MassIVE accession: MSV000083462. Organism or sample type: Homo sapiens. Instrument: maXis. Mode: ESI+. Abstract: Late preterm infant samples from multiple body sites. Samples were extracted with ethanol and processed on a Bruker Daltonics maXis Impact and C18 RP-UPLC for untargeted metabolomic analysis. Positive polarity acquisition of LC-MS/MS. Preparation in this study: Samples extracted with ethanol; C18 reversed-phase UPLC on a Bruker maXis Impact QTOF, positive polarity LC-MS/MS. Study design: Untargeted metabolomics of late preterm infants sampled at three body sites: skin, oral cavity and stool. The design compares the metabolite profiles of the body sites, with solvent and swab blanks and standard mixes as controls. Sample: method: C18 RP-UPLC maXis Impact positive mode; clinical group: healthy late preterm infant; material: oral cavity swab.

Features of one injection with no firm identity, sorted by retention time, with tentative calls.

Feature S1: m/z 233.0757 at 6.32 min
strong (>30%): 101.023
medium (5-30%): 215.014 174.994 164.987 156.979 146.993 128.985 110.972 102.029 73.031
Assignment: Tentatively 2-(2-Hydroxyethoxy)ethyl benzoate, O=C(OCCOCCO)c1ccccc1 (C11H14O4, [M+Na]+). Likely class: Benzene and substituted derivatives. Another ion of the same compound would help confirm this. Estimated probability 0.69.
Fragment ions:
  m/z 101.023 C4H5O3+

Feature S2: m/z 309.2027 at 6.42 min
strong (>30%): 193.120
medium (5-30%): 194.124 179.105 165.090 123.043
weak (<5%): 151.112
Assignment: Tentative composition C18H29O4+. A better scan would help confirm this. Estimated probability 0.75.
Fragment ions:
  m/z 193.120 C12H17O2+
  m/z 179.105 C11H15O2+
  m/z 165.090 C10H13O2+
  m/z 123.043 C7H7O2+

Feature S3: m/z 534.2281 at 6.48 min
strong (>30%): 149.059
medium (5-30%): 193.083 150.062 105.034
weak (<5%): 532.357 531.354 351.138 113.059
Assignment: Ion C27H36NO10+, likely [M+NH4]+ of C27H32O10; structure open. A better scan would help confirm this. Estimated probability 0.77.
Candidates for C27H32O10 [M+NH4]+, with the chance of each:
  O=C(CCCC(=O)OCCOCCOC(=O)c1ccccc1)OCCOCCOC(=O)c1ccccc1 (in silico) (12%)
  not listed (88%)
Fragment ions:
  m/z 149.059 C9H9O2+
  m/z 105.034 C7H5O+

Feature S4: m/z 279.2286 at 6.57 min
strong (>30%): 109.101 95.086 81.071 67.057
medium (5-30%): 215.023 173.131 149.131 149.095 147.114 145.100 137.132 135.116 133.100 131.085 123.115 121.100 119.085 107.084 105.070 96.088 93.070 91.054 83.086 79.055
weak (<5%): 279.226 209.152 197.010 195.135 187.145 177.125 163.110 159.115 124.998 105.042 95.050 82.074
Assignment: Composition C18H31O2+; not identified further. Likely class: Fatty Acyls. A better scan would help confirm this. Estimated probability 0.92.
Fragment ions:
  m/z 149.131 C11H17+
  m/z 149.095 C10H13O+
  m/z 145.100 C11H13+
  m/z 137.132 C10H17+
  m/z 135.116 C10H15+
  m/z 133.100 C10H13+
  m/z 131.085 C10H11+
  m/z 121.100 C9H13+
  m/z 119.085 C9H11+
  m/z 109.101 C8H13+
  m/z 107.084 C8H11+
  m/z 105.070 C8H9+
  m/z 95.086 C7H11+
  m/z 93.070 C7H9+
  m/z 91.054 C7H7+
  m/z 83.086 C6H11+
  m/z 81.071 C6H9+
  m/z 79.055 C6H7+

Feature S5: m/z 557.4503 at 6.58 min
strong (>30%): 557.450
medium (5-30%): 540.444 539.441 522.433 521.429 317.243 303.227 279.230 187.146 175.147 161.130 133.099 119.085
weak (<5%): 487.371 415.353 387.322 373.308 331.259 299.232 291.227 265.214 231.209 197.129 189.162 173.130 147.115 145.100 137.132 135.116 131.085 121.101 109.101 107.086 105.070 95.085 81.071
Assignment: Tentative composition C36H61O4+. Estimated probability 0.81.
Fragment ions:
  m/z 557.450 precursor
  m/z 539.441 C36H59O3+ loss of H2O
  m/z 415.353 C28H47O2+
  m/z 387.322 C26H43O2+
  m/z 373.308 C25H41O2+
  m/z 279.230 C18H31O2+
  m/z 265.214 C17H29O2+
  m/z 231.209 C17H27+
  m/z 189.162 C14H21+
  m/z 187.146 C14H19+
  m/z 175.147 C13H19+
  m/z 145.100 C11H13+
  m/z 137.132 C10H17+
  m/z 135.116 C10H15+
  m/z 133.099 C10H13+
  m/z 131.085 C10H11+
  m/z 121.101 C9H13+
  m/z 119.085 C9H11+
  m/z 109.101 C8H13+
  m/z 107.086 C8H11+
  m/z 105.070 C8H9+
  m/z 95.085 C7H11+
  m/z 81.071 C6H9+

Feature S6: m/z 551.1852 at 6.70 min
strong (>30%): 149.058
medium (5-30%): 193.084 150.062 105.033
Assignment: Composition C30H31O10+; not identified further. Likely class: Benzene and substituted derivatives. A better scan would help confirm this. Estimated probability 0.90.
Fragment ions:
  m/z 149.058 C9H9O2+
  m/z 105.033 C7H5O+

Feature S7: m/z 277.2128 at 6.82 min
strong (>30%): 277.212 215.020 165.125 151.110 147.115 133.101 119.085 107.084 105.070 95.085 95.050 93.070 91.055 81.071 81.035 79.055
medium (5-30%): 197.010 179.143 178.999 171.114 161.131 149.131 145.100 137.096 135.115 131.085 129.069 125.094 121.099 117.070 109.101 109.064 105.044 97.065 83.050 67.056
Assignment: Low-mass fragments fit 81.071 C6H9+. Formula candidates: C13H29N2O4+ (88% of fragment height).

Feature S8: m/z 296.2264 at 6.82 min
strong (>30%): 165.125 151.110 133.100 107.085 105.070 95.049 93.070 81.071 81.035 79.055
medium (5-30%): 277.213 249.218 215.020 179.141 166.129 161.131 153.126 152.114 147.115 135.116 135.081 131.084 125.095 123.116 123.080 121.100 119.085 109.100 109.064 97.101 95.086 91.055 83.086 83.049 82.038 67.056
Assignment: Low-mass fragments fit 93.070 C7H9+, 83.086 C6H11+, 81.071 C6H9+, 79.055 C6H7+.

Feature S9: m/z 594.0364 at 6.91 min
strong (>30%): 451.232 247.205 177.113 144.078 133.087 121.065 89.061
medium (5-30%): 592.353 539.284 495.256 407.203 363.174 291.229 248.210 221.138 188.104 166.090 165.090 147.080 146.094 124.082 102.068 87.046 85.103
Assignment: Low-mass fragments fit 89.061 C4H9O2+, 85.103 C6H13+.

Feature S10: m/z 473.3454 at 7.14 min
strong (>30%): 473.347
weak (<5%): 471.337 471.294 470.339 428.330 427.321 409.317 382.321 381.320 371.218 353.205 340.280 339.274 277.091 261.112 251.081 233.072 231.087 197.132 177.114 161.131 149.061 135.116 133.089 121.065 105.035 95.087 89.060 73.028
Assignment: Tentative composition C26H49O7+. A better scan would help confirm this.

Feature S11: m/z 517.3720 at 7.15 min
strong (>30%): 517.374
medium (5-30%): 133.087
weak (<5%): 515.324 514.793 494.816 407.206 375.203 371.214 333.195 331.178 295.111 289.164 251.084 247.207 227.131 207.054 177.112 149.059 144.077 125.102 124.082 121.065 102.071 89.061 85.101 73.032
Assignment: [M+Na]+ of C26H54O8; a weak lead is Dodecylheptaglycol, CCCCCCCCCCCCOCCOCCOCCOCCOCCOCCOCCO or something close to it. A better scan would help confirm this. Estimated probability 0.55.
Candidates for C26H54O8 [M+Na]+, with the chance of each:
  Dodecylheptaglycol, CCCCCCCCCCCCOCCOCCOCCOCCOCCOCCOCCO (55%)
  not listed (45%)
Fragment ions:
  m/z 517.374 precursor
  m/z 375.203 C16H32NaO8+
  m/z 289.164 C12H26NaO6+
  m/z 247.207 C17H27O+
  m/z 177.112 C8H17O4+
  m/z 133.087 C6H13O3+
  m/z 121.065 C8H9O+
  m/z 89.061 C4H9O2+
  m/z 85.101 C6H13+

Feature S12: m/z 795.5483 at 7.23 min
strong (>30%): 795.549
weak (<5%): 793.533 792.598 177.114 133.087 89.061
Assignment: Ion C39H80NaO14+, likely [M+Na]+ of C39H80O14; structure open. Another ion of the same compound would help confirm this. Estimated probability 0.75.
Fragment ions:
  m/z 795.549 precursor
  m/z 177.114 C8H17O4+
  m/z 133.087 C6H13O3+
  m/z 89.061 C4H9O2+

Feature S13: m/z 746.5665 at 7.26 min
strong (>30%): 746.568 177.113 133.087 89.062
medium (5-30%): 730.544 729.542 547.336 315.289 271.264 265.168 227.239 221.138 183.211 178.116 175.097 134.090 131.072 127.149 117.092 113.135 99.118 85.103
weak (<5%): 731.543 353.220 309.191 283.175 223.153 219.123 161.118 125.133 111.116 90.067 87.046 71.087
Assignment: Ion C37H80NO13+, likely [M+NH4]+ of C37H76O13; structure open. A better scan would help confirm this. Estimated probability 0.72.
Candidates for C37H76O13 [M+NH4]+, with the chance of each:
  CCCCCCCCCCCCCOCCOCCOCCOCCOCCOCCOCCOCCOCCOCCOCCOCCO (32%)
  not listed (68%)
Fragment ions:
  m/z 746.568 precursor
  m/z 729.542 C37H77O13+ loss of NH3
  m/z 547.336 C24H51O13+
  m/z 315.289 C19H39O3+
  m/z 271.264 C17H35O2+
  m/z 227.239 C15H31O+
  m/z 221.138 C10H21O5+
  m/z 183.211 C13H27+
  m/z 177.113 C8H17O4+
  m/z 175.097 C8H15O4+
  m/z 133.087 C6H13O3+
  m/z 127.149 C9H19+
  m/z 117.092 C6H13O2+
  m/z 99.118 C7H15+

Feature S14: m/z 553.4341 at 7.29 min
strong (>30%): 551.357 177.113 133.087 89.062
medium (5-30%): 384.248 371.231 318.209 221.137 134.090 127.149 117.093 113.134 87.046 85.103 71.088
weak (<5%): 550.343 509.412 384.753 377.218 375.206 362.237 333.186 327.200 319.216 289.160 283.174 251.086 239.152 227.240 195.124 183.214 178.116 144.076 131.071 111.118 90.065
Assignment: Ion C29H61O9+, likely [M+H]+ of C29H60O9; structure open. Likely class: Organooxygen compounds. A better scan would help confirm this. Estimated probability 0.88.
Candidates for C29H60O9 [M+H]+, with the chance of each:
  CCCCCCCCCCCCCOCCOCCOCCOCCOCCOCCOCCOCCO (19%)
  not listed (81%)
Fragment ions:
  m/z 371.231 C16H35O9+
  m/z 283.174 C12H27O7+
  m/z 221.137 C10H21O5+
  m/z 177.113 C8H17O4+
  m/z 133.087 C6H13O3+
  m/z 127.149 C9H19+
  m/z 113.134 C8H17+
  m/z 111.118 C8H15+
  m/z 89.062 C4H9O2+
  m/z 87.046 C4H7O2+

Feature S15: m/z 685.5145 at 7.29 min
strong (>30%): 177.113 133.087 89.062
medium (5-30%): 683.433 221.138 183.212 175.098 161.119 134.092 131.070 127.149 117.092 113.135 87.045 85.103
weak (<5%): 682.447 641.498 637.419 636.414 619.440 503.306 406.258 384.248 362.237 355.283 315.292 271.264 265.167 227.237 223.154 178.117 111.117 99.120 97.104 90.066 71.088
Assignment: [M+H]+ of C35H72O12; a weak lead is CCCCCCCCCCCCCOCCOCCOCCOCCOCCOCCOCCOCCOCCOCCOCCO or something close to it. Likely class: Organooxygen compounds. Estimated probability 0.50.
Candidates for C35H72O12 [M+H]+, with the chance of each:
  CCCCCCCCCCCCCOCCOCCOCCOCCOCCOCCOCCOCCOCCOCCOCCO (42%)
  CC(C)CCCCCCCCCCOCCOCCOCCOCCOCCOCCOCCOCCOCCOCCOCCO (5%)
  not listed (53%)
Fragment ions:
  m/z 503.306 C22H47O12+
  m/z 221.138 C10H21O5+
  m/z 183.212 C13H27+
  m/z 177.113 C8H17O4+
  m/z 175.098 C8H15O4+
  m/z 133.087 C6H13O3+
  m/z 131.070 C6H11O3+
  m/z 127.149 C9H19+
  m/z 117.092 C6H13O2+
  m/z 111.117 C8H15+
  m/z 87.045 C4H7O2+
  m/z 85.103 C6H13+

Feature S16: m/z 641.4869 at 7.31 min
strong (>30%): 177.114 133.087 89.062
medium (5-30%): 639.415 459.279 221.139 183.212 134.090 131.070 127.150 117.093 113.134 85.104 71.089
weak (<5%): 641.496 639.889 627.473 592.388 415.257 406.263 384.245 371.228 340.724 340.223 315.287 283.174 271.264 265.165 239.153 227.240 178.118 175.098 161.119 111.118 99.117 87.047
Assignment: [M+H]+ of C33H68O11; a weak lead is C13-Alcohol-10-ethoxylate, CCCCCCCCCCCCCOCCOCCOCCOCCOCCOCCOCCOCCOCCOCCO or something close to it. Likely class: Organooxygen compounds. Estimated probability 0.51.
Candidates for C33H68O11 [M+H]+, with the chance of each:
  C13-Alcohol-10-ethoxylate, CCCCCCCCCCCCCOCCOCCOCCOCCOCCOCCOCCOCCOCCOCCO (34%)
  CC(C)CCCCCCCCCCOCCOCCOCCOCCOCCOCCOCCOCCOCCOCCO (3%)
  not listed (63%)
Fragment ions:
  m/z 459.279 C20H43O11+
  m/z 221.139 C10H21O5+
  m/z 183.212 C13H27+
  m/z 177.114 C8H17O4+
  m/z 133.087 C6H13O3+
  m/z 131.070 C6H11O3+
  m/z 117.093 C6H13O2+
  m/z 113.134 C8H17+
  m/z 111.118 C8H15+
  m/z 99.117 C7H15+
  m/z 89.062 C4H9O2+
